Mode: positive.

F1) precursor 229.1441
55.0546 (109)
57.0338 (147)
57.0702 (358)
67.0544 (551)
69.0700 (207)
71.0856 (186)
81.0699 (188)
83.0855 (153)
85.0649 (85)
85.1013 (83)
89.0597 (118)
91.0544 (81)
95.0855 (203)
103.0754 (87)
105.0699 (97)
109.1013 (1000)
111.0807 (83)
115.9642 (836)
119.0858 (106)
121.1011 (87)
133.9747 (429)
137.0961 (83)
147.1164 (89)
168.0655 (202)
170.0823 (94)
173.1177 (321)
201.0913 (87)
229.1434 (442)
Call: Likely formula C12H20O4 ([M+H]+, ion C12H21O4+). Elutes at 0.2 min.
Peak formulas, by exact mass: 55.0546 C4H7+ (C8H14O4 lost); 57.0338 C3H5O+ (C9H16O3 lost); 57.0702 C4H9+ (C8H12O4 lost); 67.0544 C5H7+ (C7H14O4 lost); 69.0700 C5H9+ (C7H12O4 lost); 71.0856 C5H11+ (C7H10O4 lost); 81.0699 C6H9+ (C6H12O4 lost); 83.0855 C6H11+ (C6H10O4 lost); 85.0649 C5H9O+ (C7H12O3 lost); 85.1013 C6H13+ (C6H8O4 lost); 89.0597 C4H9O2+ (C8H12O2 lost); 91.0544 C7H7+ (C5H14O4 lost); 95.0855 C7H11+ (C5H10O4 lost); 103.0754 C5H11O2+ (C7H10O2 lost); 105.0699 C8H9+ (C4H12O4 lost); 109.1013 C8H13+ (C4H8O4 lost); 111.0807 C7H11O+ (C5H10O3 lost); 119.0858 C9H11+ (C3H10O4 lost); 121.1011 C9H13+ (C3H8O4 lost); 137.0961 C9H13O+ (C3H8O3 lost); 147.1164 C11H15+ (CH6O4 lost); 173.1177 C9H17O3+ (C3H4O lost); 229.1434 precursor

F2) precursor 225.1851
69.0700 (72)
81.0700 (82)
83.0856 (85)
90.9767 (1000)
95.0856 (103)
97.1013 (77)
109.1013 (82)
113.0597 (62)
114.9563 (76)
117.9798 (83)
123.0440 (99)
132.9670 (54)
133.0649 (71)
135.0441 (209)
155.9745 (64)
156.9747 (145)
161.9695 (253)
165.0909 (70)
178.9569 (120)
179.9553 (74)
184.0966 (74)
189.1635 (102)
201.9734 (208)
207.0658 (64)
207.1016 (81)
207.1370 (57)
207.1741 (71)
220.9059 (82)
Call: Likely formula C14H24O2 ([M+H]+, ion C14H25O2+). Much of the strong signal is not assigned to this ion. Elutes at 0.2 min.

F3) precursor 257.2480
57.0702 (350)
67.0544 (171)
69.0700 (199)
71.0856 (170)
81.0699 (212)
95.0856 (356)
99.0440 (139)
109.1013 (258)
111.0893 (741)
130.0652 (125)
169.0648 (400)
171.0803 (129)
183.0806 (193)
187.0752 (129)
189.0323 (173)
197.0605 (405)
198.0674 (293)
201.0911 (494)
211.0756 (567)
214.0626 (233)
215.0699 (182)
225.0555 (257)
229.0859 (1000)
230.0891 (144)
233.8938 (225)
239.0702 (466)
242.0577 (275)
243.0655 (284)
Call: Tentative composition C16H33O2+. A better scan would help confirm this. Elutes at 0.2 min.

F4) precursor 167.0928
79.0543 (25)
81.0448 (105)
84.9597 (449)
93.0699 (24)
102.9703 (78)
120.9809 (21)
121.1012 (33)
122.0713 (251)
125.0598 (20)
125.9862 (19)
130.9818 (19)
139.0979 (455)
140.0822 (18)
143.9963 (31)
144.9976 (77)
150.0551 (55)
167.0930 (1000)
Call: [M+H]+ of C7H10N4O; best candidate, uncertain: 4-amino-5-formamidomethyl-2-methylpyrimidine, Cc1ncc(CNC=O)c(N)n1. Elutes at 0.3 min.
Ranked candidates for C7H10N4O [M+H]+: 0.54 4-amino-5-formamidomethyl-2-methylpyrimidine, Cc1ncc(CNC=O)c(N)n1; 0.46 something else
Peak formulas, by exact mass: 81.0448 C4H5N2+ (C3H6N2O lost); 122.0713 C6H8N3+ (CH3NO lost); 139.0979 C6H11N4+ (CO lost); 140.0822 C6H10N3O+ (HCN lost); 167.0930 precursor

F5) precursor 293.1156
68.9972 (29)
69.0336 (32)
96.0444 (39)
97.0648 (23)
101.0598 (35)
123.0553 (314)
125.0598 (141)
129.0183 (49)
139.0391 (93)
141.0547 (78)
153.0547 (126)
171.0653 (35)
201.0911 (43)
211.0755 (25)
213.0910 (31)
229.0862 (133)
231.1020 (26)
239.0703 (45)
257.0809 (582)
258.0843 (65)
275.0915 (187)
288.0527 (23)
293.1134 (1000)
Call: Probably not a sample metabolite as such: calcium adduct ion, CaC10H23NO6+. Elutes at 0.3 min.

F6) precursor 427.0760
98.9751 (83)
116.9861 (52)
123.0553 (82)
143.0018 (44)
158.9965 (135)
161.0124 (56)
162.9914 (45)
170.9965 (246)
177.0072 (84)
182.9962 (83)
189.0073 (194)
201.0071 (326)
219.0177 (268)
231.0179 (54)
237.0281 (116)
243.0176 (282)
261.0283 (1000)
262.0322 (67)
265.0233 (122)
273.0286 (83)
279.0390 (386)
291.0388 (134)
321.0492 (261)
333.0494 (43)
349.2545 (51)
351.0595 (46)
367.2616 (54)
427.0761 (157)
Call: Mass differences fit C6H10O5 to 265.0233. Low-mass fragments fit 123.0553 C6H7N2O+. Formula: undetermined. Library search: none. Elutes at 0.3 min.

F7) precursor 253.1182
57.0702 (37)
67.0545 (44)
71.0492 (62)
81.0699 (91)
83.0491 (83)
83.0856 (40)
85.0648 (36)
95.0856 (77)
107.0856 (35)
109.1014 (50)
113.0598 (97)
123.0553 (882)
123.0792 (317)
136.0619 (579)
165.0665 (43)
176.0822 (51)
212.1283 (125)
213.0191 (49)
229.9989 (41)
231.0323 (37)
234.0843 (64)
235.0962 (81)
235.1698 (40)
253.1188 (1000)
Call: Tentative composition C12H17N2O4+. Elutes at 0.3 min.
Peak formulas, by exact mass: 57.0702 C4H9+ (C8H8N2O4 lost); 67.0545 C5H7+ (C7H10N2O4 lost); 71.0492 C4H7O+ (C8H10N2O3 lost); 81.0699 C6H9+ (C6H8N2O4 lost); 83.0491 C5H7O+ (C7H10N2O3 lost); 83.0856 C6H11+ (C6H6N2O4 lost); 85.0648 C5H9O+ (C7H8N2O3 lost); 95.0856 C7H11+ (C5H6N2O4 lost); 107.0856 C8H11+ (C4H6N2O4 lost); 109.1014 C8H13+ (C4H4N2O4 lost); 113.0598 C6H9O2+ (C6H8N2O2 lost); 123.0553 C6H7N2O+ (C6H10O3 lost); 165.0665 C8H9N2O2+ (C4H8O2 lost); 253.1188 precursor

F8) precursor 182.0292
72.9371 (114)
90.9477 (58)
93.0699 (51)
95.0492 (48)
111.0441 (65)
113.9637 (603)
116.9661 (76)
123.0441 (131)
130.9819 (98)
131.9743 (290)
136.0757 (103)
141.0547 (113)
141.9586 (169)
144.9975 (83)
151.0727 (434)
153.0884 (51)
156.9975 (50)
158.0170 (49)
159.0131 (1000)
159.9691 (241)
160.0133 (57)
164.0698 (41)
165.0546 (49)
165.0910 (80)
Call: Formula: undetermined. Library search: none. Elutes at 0.4 min.

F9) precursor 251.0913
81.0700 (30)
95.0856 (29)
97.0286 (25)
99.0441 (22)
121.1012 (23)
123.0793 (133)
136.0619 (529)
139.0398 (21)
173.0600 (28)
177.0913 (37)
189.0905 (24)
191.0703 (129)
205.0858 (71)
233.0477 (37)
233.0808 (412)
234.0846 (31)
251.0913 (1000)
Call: [M+H]+ of C13H14O5, probably Citrinin, CC1=C2C(=COC(C)C2C)C(=O)C(C(=O)O)=C1O. Elutes at 0.4 min.

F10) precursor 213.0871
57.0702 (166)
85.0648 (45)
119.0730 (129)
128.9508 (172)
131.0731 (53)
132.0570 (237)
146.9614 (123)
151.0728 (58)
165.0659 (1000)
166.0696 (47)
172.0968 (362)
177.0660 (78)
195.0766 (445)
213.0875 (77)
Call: [M+H]+ of C9H12N2O4; best candidate, uncertain: NC(CO)C(O)c1ccc([N+](=O)[O-])cc1. Elutes at 0.4 min.
Ranked candidates for C9H12N2O4 [M+H]+: 0.65 NC(CO)C(O)c1ccc([N+](=O)[O-])cc1; 0.35 something else
Peak formulas, by exact mass: 57.0702 C4H9+ (C5H4N2O4 lost); 85.0648 C5H9O+ (C4H4N2O3 lost); 119.0730 C8H9N+•; 165.0659 C8H9N2O2+ (CH4O2 lost); 177.0660 C9H9N2O2+ (2 H2O lost); 195.0766 C9H11N2O3+ (H2O lost); 213.0875 precursor

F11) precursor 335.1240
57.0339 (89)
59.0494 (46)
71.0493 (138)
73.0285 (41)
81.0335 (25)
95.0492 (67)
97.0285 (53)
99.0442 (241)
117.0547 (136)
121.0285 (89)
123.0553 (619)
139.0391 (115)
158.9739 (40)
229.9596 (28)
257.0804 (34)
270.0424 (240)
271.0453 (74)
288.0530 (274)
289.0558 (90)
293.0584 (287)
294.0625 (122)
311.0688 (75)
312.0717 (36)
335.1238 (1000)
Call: Low-mass fragments fit 139.0391 C7H7O3+, 123.0553 C6H7N2O+, 117.0547 C5H9O3+, 99.0442 C5H7O2+, 97.0285 C5H5O2+, 95.0492 C6H7O+, 73.0285 C3H5O2+, 71.0493 C4H7O+, 59.0494 C3H7O+, 57.0339 C3H5O+. Formula: undetermined. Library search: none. Elutes at 0.4 min.

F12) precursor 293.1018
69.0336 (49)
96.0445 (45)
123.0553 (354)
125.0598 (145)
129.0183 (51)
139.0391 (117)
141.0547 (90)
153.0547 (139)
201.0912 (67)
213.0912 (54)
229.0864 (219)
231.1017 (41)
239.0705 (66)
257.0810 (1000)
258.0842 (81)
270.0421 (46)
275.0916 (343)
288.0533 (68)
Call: [M+H]+ of C15H16O6, probably Altenuene, COc1cc(O)c2c(c1)C1=CC(O)C(O)CC1(C)OC2=O. Elutes at 0.4 min.
Ranked candidates for C15H16O6 [M+H]+: 0.88 Altenuene, COc1cc(O)c2c(c1)C1=CC(O)C(O)CC1(C)OC2=O; 0.12 something else
Peak formulas, by exact mass: 69.0336 C4H5O+; 125.0598 C7H9O2+ (C8H8O4 lost); 129.0183 C5H5O4+ (C10H12O2 lost); 139.0391 C7H7O3+ (C8H10O3 lost); 141.0547 C7H9O3+ (C8H8O3 lost); 153.0547 C8H9O3+ (C7H8O3 lost); 201.0912 C13H13O2+ (C2H4O4 lost); 213.0912 C14H13O2+ (CH4O4 lost); 229.0864 C14H13O3+ (CH2O2 + H2O lost); 231.1017 C14H15O3+ (CH2O3 lost); 239.0705 C15H11O3+ (3 H2O lost); 257.0810 C15H13O4+ (2 H2O lost); 275.0916 C15H15O5+ (H2O lost)

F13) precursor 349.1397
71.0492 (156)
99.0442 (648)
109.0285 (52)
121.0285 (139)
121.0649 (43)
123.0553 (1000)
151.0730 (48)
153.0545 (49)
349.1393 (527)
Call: Tentative composition C17H21N2O6+. Elutes at 0.4 min.
Peak formulas, by exact mass: 71.0492 C4H7O+; 99.0442 C5H7O2+; 109.0285 C6H5O2+; 121.0285 C7H5O2+; 121.0649 C8H9O+; 123.0553 C6H7N2O+; 153.0545 C8H9O3+ (C9H12N2O3 lost); 349.1393 precursor

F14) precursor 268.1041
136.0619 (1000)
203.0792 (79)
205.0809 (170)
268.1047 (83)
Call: [M+H]+ of C10H13N5O4, probably Adenosine, Nc1ncnc2c1ncn2C1OC(CO)C(O)C1O. Class: Purine nucleosides. Elutes at 0.4 min.
Ranked candidates for C10H13N5O4 [M+H]+: 0.75 Adenosine, Nc1ncnc2c1ncn2C1OC(CO)C(O)C1O; 0.25 something else
Peak formulas, by exact mass: 136.0619 C5H6N5+ protonated adenine; 268.1047 precursor

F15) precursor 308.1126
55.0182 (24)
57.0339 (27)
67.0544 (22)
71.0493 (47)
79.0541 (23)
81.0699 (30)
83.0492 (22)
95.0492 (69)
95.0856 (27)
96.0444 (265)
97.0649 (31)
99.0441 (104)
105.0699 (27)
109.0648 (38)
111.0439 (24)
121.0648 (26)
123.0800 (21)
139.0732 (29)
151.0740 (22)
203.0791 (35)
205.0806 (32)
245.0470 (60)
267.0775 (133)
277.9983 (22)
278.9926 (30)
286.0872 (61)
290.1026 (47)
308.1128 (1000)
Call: Tentative composition C15H18NO6+. Elutes at 0.5 min.
Peak formulas, by exact mass: 55.0182 C3H3O+; 57.0339 C3H5O+; 67.0544 C5H7+; 71.0493 C4H7O+; 79.0541 C6H7+; 81.0699 C6H9+; 83.0492 C5H7O+; 95.0492 C6H7O+; 95.0856 C7H11+; 96.0444 C5H6NO+; 97.0649 C6H9O+; 99.0441 C5H7O2+; 105.0699 C8H9+; 109.0648 C7H9O+ (C8H9NO5 lost); 111.0439 C6H7O2+ (C9H11NO4 lost); 121.0648 C8H9O+ (C7H9NO5 lost); 123.0800 C8H11O+ (C7H7NO5 lost); 290.1026 C15H16NO5+ (H2O lost); 308.1128 precursor

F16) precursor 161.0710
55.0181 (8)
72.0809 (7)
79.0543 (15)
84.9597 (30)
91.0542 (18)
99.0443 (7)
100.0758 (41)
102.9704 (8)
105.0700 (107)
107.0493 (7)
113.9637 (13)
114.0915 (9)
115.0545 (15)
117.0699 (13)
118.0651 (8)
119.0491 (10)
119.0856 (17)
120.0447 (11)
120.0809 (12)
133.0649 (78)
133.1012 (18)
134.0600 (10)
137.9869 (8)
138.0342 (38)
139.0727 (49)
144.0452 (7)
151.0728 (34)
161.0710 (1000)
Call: Likely formula C9H8N2O ([M+H]+, ion C9H9N2O+). Elutes at 0.5 min.

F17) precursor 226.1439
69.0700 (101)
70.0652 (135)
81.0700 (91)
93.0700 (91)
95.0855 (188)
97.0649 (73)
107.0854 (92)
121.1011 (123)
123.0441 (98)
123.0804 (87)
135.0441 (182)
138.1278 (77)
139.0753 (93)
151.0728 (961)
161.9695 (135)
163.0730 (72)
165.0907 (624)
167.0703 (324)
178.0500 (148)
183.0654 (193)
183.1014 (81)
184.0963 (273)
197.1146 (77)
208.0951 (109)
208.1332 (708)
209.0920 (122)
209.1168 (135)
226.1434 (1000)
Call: Likely formula C12H19NO3 ([M+H]+, ion C12H20NO3+). Elutes at 0.5 min.
Peak formulas, by exact mass: 69.0700 C5H9+ (C7H11NO3 lost); 70.0652 C4H8N+ (C8H12O3 lost); 81.0700 C6H9+ (C6H11NO3 lost); 93.0700 C7H9+ (C5H11NO3 lost); 95.0855 C7H11+ (C5H9NO3 lost); 97.0649 C6H9O+ (C6H11NO2 lost); 107.0854 C8H11+ (C4H9NO3 lost); 121.1011 C9H13+ (C3H7NO3 lost); 123.0441 C7H7O2+ (C5H13NO lost); 123.0804 C8H11O+ (C4H9NO2 lost); 138.1278 C9H16N+ (C3H4O3 lost); 139.0753 C8H11O2+ (C4H9NO lost); 165.0907 C10H13O2+ (C2H7NO lost); 167.0703 C9H11O3+ (C3H9N lost); 183.1014 C10H15O3+ (C2H5N lost); 184.0963 C9H14NO3+ (C3H6 lost); 208.1332 C12H18NO2+ (H2O lost); 209.1168 C12H17O3+ (NH3 lost); 226.1434 precursor

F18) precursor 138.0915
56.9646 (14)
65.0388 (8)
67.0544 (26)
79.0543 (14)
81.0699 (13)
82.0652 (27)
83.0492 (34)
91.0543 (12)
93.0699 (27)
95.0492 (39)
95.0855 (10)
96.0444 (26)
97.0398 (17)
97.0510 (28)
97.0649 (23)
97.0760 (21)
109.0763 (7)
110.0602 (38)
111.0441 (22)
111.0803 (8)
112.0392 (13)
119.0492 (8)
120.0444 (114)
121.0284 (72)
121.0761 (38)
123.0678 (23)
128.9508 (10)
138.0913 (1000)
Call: Likely formula C8H11NO ([M+H]+, ion C8H12NO+). Elutes at 0.5 min.

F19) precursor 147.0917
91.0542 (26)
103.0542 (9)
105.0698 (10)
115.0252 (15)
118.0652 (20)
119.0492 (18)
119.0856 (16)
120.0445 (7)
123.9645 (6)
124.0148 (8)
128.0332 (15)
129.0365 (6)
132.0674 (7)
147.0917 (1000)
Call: Composition C9H11N2+; not identified further. Elutes at 0.5 min.

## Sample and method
MS platform: Q Exactive
Method: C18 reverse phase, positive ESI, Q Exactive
Run type: blank
Title: Chemical and Genetic Fungal Diversity
Accession: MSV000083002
